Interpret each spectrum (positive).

spec = Spectrum(spectrum_id="S1", pepmass=429.3788, mz_values=np.array([81.070,95.087,107.087,109.103,123.118,131.086,135.118,145.103,147.117,149.136,157.103,159.118,161.097,163.112,163.149,173.135,175.114,177.129,197.134,213.166,215.145,253.196,271.208,369.314,393.357,411.366,412.370,429.377]), intensity_values=np.array([28,67,36,54,42,30,44,33,40,39,68,70,44,32,31,41,116,30,32,36,33,44,49,28,85,222,66,999]), label=["C6H9+","C7H11+","C8H11+","C8H13+","C9H15+","C10H11+","C10H15+","C11H13+","C11H15+","","","C12H15+","C11H13O+","C11H15O+","C12H19+","","C12H15O+","C12H17O+","C15H17+","C16H21+","C15H19O+","","C19H27O+","C26H41O+","","C29H47O+","","C29H49O2+ (precursor)"])
ID: [M+H]+ of C29H48O2; a weak lead is CCC(CCC(C)C1CCC2C3C(=O)C=C4CC(O)CCC4(C)C3CCC12C)C(C)C or something close to it. Likely class: Steroids and steroid derivatives. Estimated probability 0.51. RT 9.4 min.
Possible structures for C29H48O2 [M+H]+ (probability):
0.35 CCC(CCC(C)C1CCC2C3C(=O)C=C4CC(O)CCC4(C)C3CCC12C)C(C)C
0.07 CCC(CCC(C)C1CCC2C3C(C=O)=C4CC(O)CCC4(C)C3CCC12C)C(C)C
0.05 Stigmastane-3,6-dione, CCC(CCC(C)C1CCC2C3CC(=O)C4CC(=O)CCC4(C)C3CCC12C)C(C)C
0.53 none of these

spec = Spectrum(spectrum_id="S2", pepmass=786.5501, mz_values=np.array([99.082,117.093,157.104,157.122,175.135,184.074,186.126,215.144,233.178,244.168,313.200,331.208,389.257,429.278,445.276,447.297,448.299,505.340,506.343,563.380,564.388,621.425,622.429,679.468,680.461,737.509,738.518,786.549]), intensity_values=np.array([10,34,21,13,25,168,35,8,17,9,14,15,33,9,8,41,12,29,10,41,11,29,14,28,8,17,10,999]), label=["C6H11O+","C6H13O2+","","C9H17O2+","","","","C15H19O+","","","","","","","","","","","","","","","","","","","C43H74NNaO5P+","C44H78NNaO7P+ (precursor)"])
ID: Tentative composition C44H78NNaO7P+. Another ion of the same compound would help confirm this. Estimated probability 0.68. RT 9.6 min.

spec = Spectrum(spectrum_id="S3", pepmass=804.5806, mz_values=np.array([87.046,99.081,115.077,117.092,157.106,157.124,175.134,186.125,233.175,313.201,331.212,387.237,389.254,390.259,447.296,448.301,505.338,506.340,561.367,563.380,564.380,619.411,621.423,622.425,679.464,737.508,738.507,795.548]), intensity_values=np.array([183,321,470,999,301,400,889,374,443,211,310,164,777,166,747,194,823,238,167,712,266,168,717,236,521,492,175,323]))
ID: Small ions: 115.077 C6H11O2+, 87.046 C4H7O2+. Formula: undetermined. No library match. RT 9.8 min.

spec = Spectrum(spectrum_id="S4", pepmass=786.5475, mz_values=np.array([99.081,117.092,157.105,175.134,184.074,185.079,186.125,233.174,291.214,313.203,331.208,337.110,371.243,387.239,389.252,390.259,445.235,447.294,505.338,506.341,563.373,621.422,622.428,679.472,680.469,737.510,784.583,786.549]), intensity_values=np.array([16,50,30,30,173,11,24,17,9,8,12,15,12,9,32,7,8,31,33,14,21,27,10,22,14,24,10,999]), label=["C6H11O+","C6H13O2+","","C9H19O3+","","","C11H17NNa+","C12H25O4+","","","","","","","","","","","","","","","","","","","","C44H78NNaO7P+ (precursor)"])
ID: Tentative composition C44H78NNaO7P+. Another ion of the same compound would help confirm this. Estimated probability 0.66. RT 9.6 min.

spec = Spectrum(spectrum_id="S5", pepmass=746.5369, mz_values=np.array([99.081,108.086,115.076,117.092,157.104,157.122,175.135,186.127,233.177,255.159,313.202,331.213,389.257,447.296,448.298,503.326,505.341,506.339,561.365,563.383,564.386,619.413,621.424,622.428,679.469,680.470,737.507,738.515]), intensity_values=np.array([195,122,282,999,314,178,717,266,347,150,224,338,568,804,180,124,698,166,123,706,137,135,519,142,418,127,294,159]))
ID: Formula: undetermined. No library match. RT 9.4 min.

spec = Spectrum(spectrum_id="S6", pepmass=757.5300, mz_values=np.array([99.082,115.077,117.092,146.984,157.105,175.135,184.076,186.127,215.146,233.174,255.165,331.213,337.114,389.254,445.238,447.295,505.342,506.345,563.381,619.416,621.431,679.472,737.511,754.442,754.504,755.563,757.529]), intensity_values=np.array([23,10,40,10,22,16,84,27,16,22,8,12,14,32,21,36,38,12,32,14,18,21,19,8,8,24,999]), label=["C6H11O+","","C6H13O2+","C4H4O4P+","","","C12H10NO+","","","","C11H24N2NaO3+","","","","","","","","","","","C36H69N2NaO6P+","","","","","C42H75N2NaO6P+ (precursor)"])
ID: Tentative composition C42H75N2NaO6P+. Another ion of the same compound would help confirm this. Estimated probability 0.86. RT 9.4 min.

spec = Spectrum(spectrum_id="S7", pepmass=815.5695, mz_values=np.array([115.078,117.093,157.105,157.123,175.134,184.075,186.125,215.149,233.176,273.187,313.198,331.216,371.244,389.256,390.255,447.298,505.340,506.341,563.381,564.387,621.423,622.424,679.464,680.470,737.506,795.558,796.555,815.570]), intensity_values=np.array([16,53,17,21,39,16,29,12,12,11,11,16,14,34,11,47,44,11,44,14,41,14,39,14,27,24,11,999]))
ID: Neutral losses: HF to 795.558. Small ions: 117.093 C6H13O2+. Formula: undetermined. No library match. RT 9.8 min.

spec = Spectrum(spectrum_id="S8", pepmass=786.5491, mz_values=np.array([99.080,115.075,117.092,157.105,157.123,175.135,184.075,186.125,215.145,233.177,313.200,331.211,337.108,389.253,447.298,448.298,505.339,506.343,563.383,564.386,621.424,622.423,677.460,679.469,680.473,737.511,738.507,786.549]), intensity_values=np.array([8,13,36,19,15,23,47,17,10,19,9,11,7,25,35,20,39,11,48,8,24,11,8,22,13,17,9,999]), label=["C6H11O+","C6H11O2+","C6H13O2+","","C9H17O2+","C9H19O3+","","C11H17NNa+","C15H19O+","","","","","","","","","","","","","","","","","","","C44H78NNaO7P+ (precursor)"])
ID: Tentative composition C44H78NNaO7P+. Another ion of the same compound would help confirm this. Estimated probability 0.64. RT 9.7 min.

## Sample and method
Organism: Homo sapiens
Instrument: maXis
Preparation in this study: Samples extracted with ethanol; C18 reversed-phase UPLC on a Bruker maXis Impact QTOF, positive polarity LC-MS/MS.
Clinical group: healthy late preterm infant
Method: C18 RP-UPLC maXis Impact positive mode
Material: feces
